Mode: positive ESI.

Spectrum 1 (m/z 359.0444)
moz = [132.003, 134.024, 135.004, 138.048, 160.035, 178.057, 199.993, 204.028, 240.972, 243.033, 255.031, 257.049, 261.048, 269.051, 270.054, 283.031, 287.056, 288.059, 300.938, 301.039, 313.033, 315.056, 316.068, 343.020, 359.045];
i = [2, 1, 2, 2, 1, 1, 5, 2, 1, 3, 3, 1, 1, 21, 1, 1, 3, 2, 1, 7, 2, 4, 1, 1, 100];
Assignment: Formula candidates: C15H11N4O5S+ (93% of fragment height). Mass differences fit CO2 to 315.056. RT = 14 s

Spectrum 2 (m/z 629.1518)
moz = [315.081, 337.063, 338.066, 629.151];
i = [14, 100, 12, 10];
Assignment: Formula candidates: C30H29O15+ (100% of fragment height). RT = 16 s

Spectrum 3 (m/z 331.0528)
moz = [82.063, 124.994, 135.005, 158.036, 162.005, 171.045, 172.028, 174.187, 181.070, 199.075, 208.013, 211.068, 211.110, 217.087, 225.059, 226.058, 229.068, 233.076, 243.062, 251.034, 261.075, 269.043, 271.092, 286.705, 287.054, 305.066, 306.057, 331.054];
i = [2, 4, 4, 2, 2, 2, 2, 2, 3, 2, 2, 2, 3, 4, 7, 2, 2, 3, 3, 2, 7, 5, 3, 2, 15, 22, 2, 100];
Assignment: Best ion formula, uncertain: C10H16KN2O8+. This ion alone may not settle the call. RT = 16 s

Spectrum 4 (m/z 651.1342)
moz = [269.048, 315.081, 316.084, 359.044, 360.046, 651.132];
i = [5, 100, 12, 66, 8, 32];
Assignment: Formula candidates: C30H28NaO15+ (97% of fragment height). RT = 16 s

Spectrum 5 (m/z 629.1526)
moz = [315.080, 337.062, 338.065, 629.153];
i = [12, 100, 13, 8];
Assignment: Formula candidates: C30H29O15+ (95% of fragment height). RT = 17 s

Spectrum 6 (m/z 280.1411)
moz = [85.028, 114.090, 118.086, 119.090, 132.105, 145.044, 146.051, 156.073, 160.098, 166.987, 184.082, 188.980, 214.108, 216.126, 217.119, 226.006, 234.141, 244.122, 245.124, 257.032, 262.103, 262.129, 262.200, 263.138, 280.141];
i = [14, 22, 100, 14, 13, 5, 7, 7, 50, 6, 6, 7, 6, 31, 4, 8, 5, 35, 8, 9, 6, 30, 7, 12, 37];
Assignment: C11H22NO7+; most likely C11H21NO7 as [M+H]+. No structure assigned. Class: Carboxylic acids and derivatives. This scan alone may not settle the call. Confidence 0.87. RT = 20 s.
Possible structures for C11H21NO7 [M+H]+ (probability): N-(1-Deoxy-1-fructosyl)valine, CC(C)C(NCC1(O)OC(CO)C(O)C1O)C(=O)O (0.06); CC(C)C(NC(C=O)C(O)C(O)C(O)CO)C(=O)O (0.05); N-(1-deoxy-fructopyranos-1-yl)-valine betaine, CC(C)C(NCC1(O)OCC(O)C(O)C1O)C(=O)O (0.04); something else (0.85)
Peaks: m/z 85.028 C4H5O2+; m/z 114.090 C6H12NO+; m/z 118.086 C5H12NO2+; m/z 160.098 C7H14NO3+; m/z 184.082 C5H14NO6+ (C6H8O lost); m/z 214.108 C10H16NO4+ (CH6O3 lost); m/z 262.129 C11H20NO6+ (H2O lost); m/z 280.141 precursor

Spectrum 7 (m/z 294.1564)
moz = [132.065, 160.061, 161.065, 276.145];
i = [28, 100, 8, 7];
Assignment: C12H24NO7+; most likely C12H23NO7 as [M+H]+. No structure assigned. Class: Carboxylic acids and derivatives. Confidence 0.77. RT = 22 s.
Peaks: m/z 132.065 C5H10NO3+; m/z 160.061 C6H10NO4+; m/z 276.145 C12H22NO6+ (H2O lost)

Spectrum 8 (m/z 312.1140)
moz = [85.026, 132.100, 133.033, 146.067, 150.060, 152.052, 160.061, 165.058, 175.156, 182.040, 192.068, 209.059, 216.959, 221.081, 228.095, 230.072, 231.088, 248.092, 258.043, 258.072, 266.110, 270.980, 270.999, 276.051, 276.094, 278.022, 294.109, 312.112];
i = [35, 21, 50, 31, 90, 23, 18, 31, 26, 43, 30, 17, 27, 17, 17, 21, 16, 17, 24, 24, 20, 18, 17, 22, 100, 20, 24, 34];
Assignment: Mass differences fit 2 H2O to 276.094, CH2O2 to 266.110, C6H10O5 to 150.060. RT = 23 s

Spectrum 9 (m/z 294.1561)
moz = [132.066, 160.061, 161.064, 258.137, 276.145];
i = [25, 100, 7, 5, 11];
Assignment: C12H24NO7+; most likely C12H23NO7 as [M+H]+. No structure assigned. Class: Carboxylic acids and derivatives. Confidence 0.77. RT = 23 s.
Peaks: m/z 132.066 C5H10NO3+; m/z 160.061 C6H10NO4+; m/z 276.145 C12H22NO6+ (H2O lost)

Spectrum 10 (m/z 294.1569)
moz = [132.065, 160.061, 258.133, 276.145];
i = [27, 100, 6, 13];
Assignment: C12H24NO7+; most likely C12H23NO7 as [M+H]+. No structure assigned. Confidence 0.77. RT = 24 s.
Peaks: m/z 132.065 C5H10NO3+; m/z 160.061 C6H10NO4+; m/z 258.133 C12H20NO5+ (2 H2O lost); m/z 276.145 C12H22NO6+ (H2O lost)

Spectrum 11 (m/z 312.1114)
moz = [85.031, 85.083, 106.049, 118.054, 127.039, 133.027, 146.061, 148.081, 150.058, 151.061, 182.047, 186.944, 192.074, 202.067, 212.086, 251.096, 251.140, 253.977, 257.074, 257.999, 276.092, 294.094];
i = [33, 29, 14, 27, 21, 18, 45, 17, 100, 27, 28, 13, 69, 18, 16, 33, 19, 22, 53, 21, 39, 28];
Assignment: Mass differences fit 2 H2O to 276.092, C6H10O5 to 150.058. By mass alone: 106.049 C3H8NO3+. RT = 25 s

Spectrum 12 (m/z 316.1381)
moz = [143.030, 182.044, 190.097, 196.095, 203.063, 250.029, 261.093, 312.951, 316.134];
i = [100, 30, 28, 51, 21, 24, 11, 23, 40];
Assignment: C12H23NNaO7+; most likely C12H23NO7 as [M+Na]+. No structure assigned. This scan alone may not settle the call. Confidence 0.82. RT = 33 s.
Possible structures for C12H23NO7 [M+Na]+ (probability): CCC(C)C(NC(C=O)C(O)C(O)C(O)CO)C(=O)O (in silico) (0.11); CC(C)CC(NC(C=O)C(O)C(O)C(O)CO)C(=O)O (0.11); something else (0.78)
Peaks: m/z 143.030 C4H8NaO4+; m/z 182.044 C6H9NNaO4+; m/z 261.093 C9H18NaO7+ (C3H5N lost); m/z 316.134 precursor

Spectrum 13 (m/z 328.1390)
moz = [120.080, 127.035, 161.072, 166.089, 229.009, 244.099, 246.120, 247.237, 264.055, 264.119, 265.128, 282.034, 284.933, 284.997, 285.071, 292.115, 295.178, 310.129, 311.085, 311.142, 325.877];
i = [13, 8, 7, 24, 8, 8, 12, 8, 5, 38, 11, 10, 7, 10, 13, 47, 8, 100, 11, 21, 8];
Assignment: C15H22NO7+; most likely C15H21NO7 as [M+H]+. No structure assigned. This scan alone may not settle the call. Confidence 0.76. RT = 38 s.
Peaks: m/z 120.080 C8H10N+; m/z 244.099 C14H14NO3+ (CH8O4 lost); m/z 292.115 C15H18NO5+ (2 H2O lost); m/z 310.129 C15H20NO6+ (H2O lost)

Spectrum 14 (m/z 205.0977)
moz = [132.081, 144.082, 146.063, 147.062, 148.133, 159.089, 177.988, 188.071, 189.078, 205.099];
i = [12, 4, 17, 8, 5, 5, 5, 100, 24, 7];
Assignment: [M+H]+ of C11H12N2O2, probably Tryptophan, NC(Cc1c[nH]c2ccccc12)C(=O)O. Class: Indoles and derivatives. Confidence 0.82. RT = 73 s.
Possible structures for C11H12N2O2 [M+H]+ (probability): Tryptophan, NC(Cc1c[nH]c2ccccc12)C(=O)O (0.82); something else (0.18)
Peaks: m/z 132.081 C9H10N+ from *Cc1c[nH]c2ccccc12; m/z 144.082 C10H10N+ (CH3NO2 lost); m/z 188.071 C11H10NO2+ (NH3 lost); m/z 205.099 precursor

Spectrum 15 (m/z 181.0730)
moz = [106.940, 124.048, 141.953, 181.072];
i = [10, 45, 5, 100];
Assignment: Best ion formula, uncertain: C7H9N4O2+. RT = 97 s

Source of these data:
Organism or sample type: Homo sapiens
Acquired on: maXis
Preparation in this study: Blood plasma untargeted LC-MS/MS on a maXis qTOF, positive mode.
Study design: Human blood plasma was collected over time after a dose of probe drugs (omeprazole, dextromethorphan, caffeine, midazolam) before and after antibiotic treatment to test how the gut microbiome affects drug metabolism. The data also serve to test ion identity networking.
This injection: method: LC-MS/MS positive mode maXis; material: blood plasma; clinical group: after antibiotics; treatment: probe drugs (omeprazole, dextromethorphan, caffeine, midazolam); time: 240 min after dosing
Dataset: INN - Drug Metabolism Blood
